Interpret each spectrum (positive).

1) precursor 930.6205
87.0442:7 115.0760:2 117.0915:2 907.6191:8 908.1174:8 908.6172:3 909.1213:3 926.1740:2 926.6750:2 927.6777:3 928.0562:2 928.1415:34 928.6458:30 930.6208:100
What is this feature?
Small ions: 117.0915 C6H13O2+, 115.0760 C6H11O2+, 87.0442 C4H7O2+. No confident formula. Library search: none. RT = 9.7 min

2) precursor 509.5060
226.2113:6 253.2668:19 254.2098:6 254.2490:100[C16H32NO+] 255.2527:17 271.2724:18 281.2967:15[C18H37N2+] 282.2779:59[C18H36NO+] 283.2834:25 299.3084:15 310.3072:5 506.5259:6 507.2751:5 509.5034:88[C32H65N2O2+ (precursor)]
Identity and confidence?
Likely formula C32H64N2O2 ([M+H]+, ion C32H65N2O2+). A better scan would help confirm this. RT = 9.7 min.
Possible structures for C32H64N2O2 [M+H]+ (probability): N-[2-(tetradecanoylamino)ethyl]hexadecanamide, CCCCCCCCCCCCCCCC(=O)NCCNC(=O)CCCCCCCCCCCCC: 0.47; something else: 0.53

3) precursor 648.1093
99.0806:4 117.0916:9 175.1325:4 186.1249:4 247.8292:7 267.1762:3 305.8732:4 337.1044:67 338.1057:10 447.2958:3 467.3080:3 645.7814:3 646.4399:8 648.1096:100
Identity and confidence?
Small ions: 117.0916 C6H13O2+, 99.0806 C6H11O+. No confident formula. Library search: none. RT = 9.7 min

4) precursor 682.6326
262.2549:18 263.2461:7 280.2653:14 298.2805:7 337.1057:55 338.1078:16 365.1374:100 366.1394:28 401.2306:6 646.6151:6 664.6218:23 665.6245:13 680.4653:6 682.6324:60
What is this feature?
The ion is C42H84NO5+. RT = 9.7 min

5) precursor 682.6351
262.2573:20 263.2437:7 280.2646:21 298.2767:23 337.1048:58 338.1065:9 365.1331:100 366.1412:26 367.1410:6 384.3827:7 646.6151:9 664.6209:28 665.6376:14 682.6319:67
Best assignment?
The ion is C42H84NO5+. RT = 9.7 min

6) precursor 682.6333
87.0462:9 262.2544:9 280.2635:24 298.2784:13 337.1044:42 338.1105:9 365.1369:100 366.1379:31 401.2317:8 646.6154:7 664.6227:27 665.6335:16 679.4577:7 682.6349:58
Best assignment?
The ion is C42H84NO5+. RT = 9.7 min

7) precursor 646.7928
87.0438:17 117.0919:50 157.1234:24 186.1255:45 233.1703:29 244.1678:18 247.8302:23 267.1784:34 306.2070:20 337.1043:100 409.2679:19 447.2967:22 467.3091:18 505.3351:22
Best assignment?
Small ions: 117.0919 C6H13O2+, 87.0438 C4H7O2+. No confident formula. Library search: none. RT = 9.7 min

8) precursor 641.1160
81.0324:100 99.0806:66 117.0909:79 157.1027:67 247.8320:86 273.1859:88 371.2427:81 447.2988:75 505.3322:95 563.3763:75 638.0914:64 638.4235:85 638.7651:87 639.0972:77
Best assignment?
Ion formula probably C30H25O16+. A better scan would help confirm this. Much of the strong signal is not assigned to this ion. RT = 9.7 min

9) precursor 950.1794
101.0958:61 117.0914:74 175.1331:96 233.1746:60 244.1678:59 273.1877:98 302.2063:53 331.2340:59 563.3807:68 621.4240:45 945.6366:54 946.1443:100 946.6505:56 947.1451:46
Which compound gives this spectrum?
Small ions: 117.0914 C6H13O2+. No confident formula. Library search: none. RT = 9.8 min

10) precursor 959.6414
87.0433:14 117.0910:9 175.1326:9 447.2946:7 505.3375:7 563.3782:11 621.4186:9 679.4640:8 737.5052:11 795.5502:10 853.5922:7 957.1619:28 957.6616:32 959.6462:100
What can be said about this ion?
Small ions: 87.0433 C4H7O2+. No confident formula. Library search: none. RT = 9.8 min

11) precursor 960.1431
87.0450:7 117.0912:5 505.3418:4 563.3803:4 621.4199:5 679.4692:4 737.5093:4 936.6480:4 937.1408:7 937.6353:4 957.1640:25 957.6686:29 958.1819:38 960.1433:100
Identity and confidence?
Small ions: 117.0912 C6H13O2+, 87.0450 C4H7O2+. No confident formula. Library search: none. RT = 9.8 min

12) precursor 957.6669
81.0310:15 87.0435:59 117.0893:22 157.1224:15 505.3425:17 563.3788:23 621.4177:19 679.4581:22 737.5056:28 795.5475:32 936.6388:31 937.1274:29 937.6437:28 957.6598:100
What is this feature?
Small ions: 87.0435 C4H7O2+. No confident formula. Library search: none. RT = 9.8 min

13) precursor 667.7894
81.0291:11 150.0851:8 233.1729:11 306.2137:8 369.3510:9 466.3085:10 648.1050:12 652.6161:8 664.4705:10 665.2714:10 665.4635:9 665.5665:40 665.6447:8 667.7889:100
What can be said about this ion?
Reads as inorganic or metal-containing ion. A better scan would help confirm this. RT = 9.9 min

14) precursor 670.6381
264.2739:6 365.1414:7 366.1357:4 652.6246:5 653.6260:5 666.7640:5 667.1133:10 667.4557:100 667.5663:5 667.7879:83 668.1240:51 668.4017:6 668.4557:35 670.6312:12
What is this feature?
Ion formula probably C41H84NO5+. Much of the strong signal is not assigned to this ion. RT = 9.9 min

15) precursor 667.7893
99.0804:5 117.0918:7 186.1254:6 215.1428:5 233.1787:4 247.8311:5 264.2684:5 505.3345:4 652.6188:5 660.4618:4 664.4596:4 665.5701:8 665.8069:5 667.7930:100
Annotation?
Reads as inorganic or metal-containing ion. A better scan would help confirm this. RT = 9.9 min

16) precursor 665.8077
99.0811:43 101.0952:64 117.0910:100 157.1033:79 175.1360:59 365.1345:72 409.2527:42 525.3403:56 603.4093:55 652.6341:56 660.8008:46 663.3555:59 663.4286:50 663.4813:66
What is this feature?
Reads as inorganic or metal-containing ion. A better scan would help confirm this. RT = 9.9 min

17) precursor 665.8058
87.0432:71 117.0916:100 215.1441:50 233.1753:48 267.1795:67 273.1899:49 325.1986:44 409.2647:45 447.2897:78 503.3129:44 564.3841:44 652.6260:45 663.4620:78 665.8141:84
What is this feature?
Reads as inorganic or metal-containing ion. A better scan would help confirm this. RT = 9.9 min

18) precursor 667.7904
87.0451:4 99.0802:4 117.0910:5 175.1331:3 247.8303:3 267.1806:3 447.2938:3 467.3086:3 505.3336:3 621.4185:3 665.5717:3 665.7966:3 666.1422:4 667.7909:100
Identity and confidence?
Reads as inorganic or metal-containing ion. A better scan would help confirm this. RT = 10.0 min

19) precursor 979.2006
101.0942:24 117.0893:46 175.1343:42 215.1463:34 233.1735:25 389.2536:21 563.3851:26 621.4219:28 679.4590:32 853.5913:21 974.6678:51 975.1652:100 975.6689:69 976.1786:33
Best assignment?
No confident formula. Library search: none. RT = 10.0 min

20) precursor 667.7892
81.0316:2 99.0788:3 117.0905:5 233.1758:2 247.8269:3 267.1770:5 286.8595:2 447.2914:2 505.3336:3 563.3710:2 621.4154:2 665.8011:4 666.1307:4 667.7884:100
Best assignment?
Reads as inorganic or metal-containing ion. A better scan would help confirm this. RT = 10.0 min

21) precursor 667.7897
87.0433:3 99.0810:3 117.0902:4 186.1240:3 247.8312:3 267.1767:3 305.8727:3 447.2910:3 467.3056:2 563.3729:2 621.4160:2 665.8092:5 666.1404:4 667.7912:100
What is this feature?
Reads as inorganic or metal-containing ion. A better scan would help confirm this. RT = 10.0 min

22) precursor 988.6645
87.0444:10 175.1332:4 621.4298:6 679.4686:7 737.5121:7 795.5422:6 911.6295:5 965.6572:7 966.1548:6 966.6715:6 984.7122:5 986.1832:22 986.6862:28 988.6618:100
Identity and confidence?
Small ions: 87.0444 C4H7O2+. No confident formula. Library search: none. RT = 10.0 min

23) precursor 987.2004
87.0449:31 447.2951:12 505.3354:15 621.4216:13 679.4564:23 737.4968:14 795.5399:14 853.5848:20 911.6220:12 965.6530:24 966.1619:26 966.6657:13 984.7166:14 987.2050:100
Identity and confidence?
Small ions: 87.0449 C4H7O2+. No confident formula. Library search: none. RT = 10.0 min

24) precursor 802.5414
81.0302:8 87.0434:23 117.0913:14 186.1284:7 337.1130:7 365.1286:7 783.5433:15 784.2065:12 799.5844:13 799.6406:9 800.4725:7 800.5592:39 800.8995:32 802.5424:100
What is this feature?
Small ions: 117.0913 C6H13O2+, 87.0434 C4H7O2+. No confident formula. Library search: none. RT = 10.1 min

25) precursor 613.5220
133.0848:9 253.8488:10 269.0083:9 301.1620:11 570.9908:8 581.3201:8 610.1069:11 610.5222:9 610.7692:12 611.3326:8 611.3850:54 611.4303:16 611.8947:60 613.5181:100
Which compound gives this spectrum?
Ion formula probably C40H69O4+. A better scan would help confirm this. Much of the strong signal is not assigned to this ion. RT = 10.1 min

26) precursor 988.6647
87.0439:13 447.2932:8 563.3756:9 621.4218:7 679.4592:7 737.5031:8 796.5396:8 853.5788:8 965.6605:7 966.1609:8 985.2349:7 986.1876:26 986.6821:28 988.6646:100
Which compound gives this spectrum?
Small ions: 87.0439 C4H7O2+. No confident formula. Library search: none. RT = 10.1 min

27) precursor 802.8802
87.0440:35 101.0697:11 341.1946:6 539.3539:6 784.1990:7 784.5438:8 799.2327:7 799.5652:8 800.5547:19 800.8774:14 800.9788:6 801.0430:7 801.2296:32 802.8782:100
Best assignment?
Small ions: 87.0440 C4H7O2+. No confident formula. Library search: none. RT = 10.1 min

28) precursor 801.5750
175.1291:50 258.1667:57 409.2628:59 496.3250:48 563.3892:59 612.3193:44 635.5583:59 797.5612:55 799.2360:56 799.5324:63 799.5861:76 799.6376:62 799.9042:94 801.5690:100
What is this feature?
Ion formula probably C43H82N2O9P+. RT = 10.1 min

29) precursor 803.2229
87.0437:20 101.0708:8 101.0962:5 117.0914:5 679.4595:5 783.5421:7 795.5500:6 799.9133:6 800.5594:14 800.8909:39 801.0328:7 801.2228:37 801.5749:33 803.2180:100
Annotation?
Small ions: 117.0914 C6H13O2+, 101.0962 C6H13O+, 101.0708 C4H9N2O+, 87.0437 C4H7O2+. No confident formula. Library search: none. RT = 10.2 min

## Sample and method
Sample origin: Homo sapiens
Instrument: maXis
Material: feces
Study: Danone fermentation study
